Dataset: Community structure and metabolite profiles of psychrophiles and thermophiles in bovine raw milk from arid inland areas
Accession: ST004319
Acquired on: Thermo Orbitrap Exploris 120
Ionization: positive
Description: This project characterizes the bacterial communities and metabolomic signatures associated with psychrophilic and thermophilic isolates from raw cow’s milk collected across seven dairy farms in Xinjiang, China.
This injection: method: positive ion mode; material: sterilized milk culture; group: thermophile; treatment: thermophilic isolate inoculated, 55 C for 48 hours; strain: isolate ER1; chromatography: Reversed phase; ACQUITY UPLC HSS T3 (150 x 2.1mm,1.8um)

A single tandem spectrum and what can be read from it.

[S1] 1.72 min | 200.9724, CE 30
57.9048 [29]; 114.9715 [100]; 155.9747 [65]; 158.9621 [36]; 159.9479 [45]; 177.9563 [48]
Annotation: Likely inorganic or metal-containing ion. (p = 0.80)
